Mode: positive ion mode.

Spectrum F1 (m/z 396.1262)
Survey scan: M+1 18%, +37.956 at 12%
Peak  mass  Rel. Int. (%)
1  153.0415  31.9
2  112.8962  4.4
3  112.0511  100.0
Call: Candidate ion formulas, none certain: C14H26N3O6S2+ 0.20. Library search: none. Retention 3.1 min. CE 35.

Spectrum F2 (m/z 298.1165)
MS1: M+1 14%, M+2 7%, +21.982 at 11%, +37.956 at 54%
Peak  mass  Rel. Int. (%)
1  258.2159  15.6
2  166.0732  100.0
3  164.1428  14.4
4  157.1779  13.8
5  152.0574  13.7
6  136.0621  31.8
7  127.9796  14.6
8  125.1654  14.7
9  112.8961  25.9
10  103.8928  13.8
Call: Ion formula probably C11H21KN3O4+. This ion alone may not settle the call. Retention 3.1 min. CE 35.

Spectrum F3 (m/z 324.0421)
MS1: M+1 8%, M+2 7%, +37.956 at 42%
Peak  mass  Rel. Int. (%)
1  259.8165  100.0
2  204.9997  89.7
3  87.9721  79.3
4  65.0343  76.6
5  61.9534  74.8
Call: Reads as inorganic or metal-containing ion. (p = 0.65). Retention 3.1 min. CE 35.

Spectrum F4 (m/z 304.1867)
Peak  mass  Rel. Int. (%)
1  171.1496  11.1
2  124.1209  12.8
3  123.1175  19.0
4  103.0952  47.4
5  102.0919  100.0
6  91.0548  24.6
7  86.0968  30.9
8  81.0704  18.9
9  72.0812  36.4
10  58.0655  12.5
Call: No formula scored well. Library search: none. The spectrum may be mixed. Retention 3.0 min. CE 35.

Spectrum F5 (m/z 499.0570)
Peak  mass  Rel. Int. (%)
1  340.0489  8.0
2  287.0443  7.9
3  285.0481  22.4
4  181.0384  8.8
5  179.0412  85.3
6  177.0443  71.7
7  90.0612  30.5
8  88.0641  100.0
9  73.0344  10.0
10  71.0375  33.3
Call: No formula scored well. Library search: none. Retention 2.2 min. CE 35.

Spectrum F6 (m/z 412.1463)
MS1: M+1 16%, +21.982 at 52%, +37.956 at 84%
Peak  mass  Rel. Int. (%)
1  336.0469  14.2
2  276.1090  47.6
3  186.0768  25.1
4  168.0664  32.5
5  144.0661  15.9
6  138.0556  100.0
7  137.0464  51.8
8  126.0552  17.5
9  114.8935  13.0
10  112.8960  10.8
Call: No formula scored well. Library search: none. Retention 2.8 min. CE 35.

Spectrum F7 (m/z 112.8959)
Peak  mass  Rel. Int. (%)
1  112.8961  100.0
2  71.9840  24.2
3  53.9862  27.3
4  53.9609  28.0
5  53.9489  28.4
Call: Reads as inorganic or metal-containing ion. (p = 0.65). Retention 2.5 min. CE 35.

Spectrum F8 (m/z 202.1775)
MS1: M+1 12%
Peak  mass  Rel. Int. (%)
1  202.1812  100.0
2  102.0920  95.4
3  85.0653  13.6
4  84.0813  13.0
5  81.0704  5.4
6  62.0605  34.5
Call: No formula scored well. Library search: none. Retention 3.3 min. CE 35.

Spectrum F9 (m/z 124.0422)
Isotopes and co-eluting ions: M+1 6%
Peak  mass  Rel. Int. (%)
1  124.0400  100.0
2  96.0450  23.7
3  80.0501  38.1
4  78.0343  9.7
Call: Likely formula C6H5NO2 ([M+H]+, ion C6H6NO2+). (p = 0.83). Retention 2.5 min. CE 35.
Fragment ions: m/z 78.0343 C5H4N+ loss of CH2O2; m/z 80.0501 C5H6N+ loss of CO2; m/z 96.0450 C5H6NO+ loss of CO; m/z 124.0400 C6H6NO2+ (precursor)
Candidates for C6H5NO2 [M+H]+, with the chance of each: nicotinic acid, O=C(O)c1cccnc1 49%; Isonicotinic acid, O=C(O)c1ccncc1 8%; none of these 43%

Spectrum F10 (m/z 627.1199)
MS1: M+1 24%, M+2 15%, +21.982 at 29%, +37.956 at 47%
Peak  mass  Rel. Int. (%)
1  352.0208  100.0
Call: Candidate ion formulas, none certain: C18H33N2O18P2+ 0.15. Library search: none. Retention 2.9 min. CE 35.

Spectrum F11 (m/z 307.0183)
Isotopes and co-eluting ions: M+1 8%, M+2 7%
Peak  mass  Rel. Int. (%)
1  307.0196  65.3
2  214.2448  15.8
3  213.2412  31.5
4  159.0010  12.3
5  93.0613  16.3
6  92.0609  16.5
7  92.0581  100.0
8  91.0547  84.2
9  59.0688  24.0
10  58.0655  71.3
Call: Candidate ion formulas, none certain: C11H12N2NaO3S2+ 0.09. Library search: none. Retention 2.8 min. CE 35.

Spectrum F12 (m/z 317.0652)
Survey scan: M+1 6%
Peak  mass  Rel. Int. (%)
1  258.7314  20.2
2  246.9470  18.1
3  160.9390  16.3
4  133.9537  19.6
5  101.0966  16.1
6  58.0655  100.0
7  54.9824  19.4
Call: Reads as inorganic or metal-containing ion. (p = 0.65). Retention 2.9 min. CE 35.

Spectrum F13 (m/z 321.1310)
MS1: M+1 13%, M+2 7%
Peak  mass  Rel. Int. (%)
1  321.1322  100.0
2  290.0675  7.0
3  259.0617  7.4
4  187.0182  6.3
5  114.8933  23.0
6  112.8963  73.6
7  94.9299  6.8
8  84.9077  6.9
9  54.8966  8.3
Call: Ion formula C12H26KO7+; adduct and structure open. This ion alone may not settle the call. Retention 1.5 min. CE 35.

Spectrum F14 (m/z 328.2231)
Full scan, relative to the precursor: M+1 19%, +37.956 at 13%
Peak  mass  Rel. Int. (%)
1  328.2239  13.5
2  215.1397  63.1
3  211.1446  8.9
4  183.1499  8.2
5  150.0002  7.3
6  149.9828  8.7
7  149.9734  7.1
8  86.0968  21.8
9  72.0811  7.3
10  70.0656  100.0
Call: Likely formula C16H29N3O4 ([M+H]+, ion C16H30N3O4+). (p = 0.96). Retention 2.9 min. CE 35.
Fragment ions: m/z 70.0656 C4H8N+; m/z 72.0811 C4H10N+; m/z 86.0968 C5H12N+; m/z 183.1499 C10H19N2O+ loss of C6H11NO3; m/z 211.1446 C11H19N2O2+ loss of C5H11NO2; m/z 215.1397 C10H19N2O3+ loss of C6H11NO; m/z 328.2239 C16H30N3O4+ (precursor)
Candidates for C16H29N3O4 [M+H]+, with the chance of each: Ile-Pro-Val, CCC(C)C(N)C(=O)N1CCCC1C(=O)NC(C(=O)O)C(C)C 13%; none of these 87%

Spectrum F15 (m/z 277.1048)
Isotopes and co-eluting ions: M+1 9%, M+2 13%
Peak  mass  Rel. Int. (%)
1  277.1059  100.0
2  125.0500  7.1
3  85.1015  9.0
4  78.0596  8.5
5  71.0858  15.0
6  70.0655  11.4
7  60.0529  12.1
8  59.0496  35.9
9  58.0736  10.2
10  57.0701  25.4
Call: No formula scored well. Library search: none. Retention 1.5 min. CE 35.

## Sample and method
Sample origin: Vibrio cholerae
Acquired on: Thermo Fusion Orbitrap
Sample: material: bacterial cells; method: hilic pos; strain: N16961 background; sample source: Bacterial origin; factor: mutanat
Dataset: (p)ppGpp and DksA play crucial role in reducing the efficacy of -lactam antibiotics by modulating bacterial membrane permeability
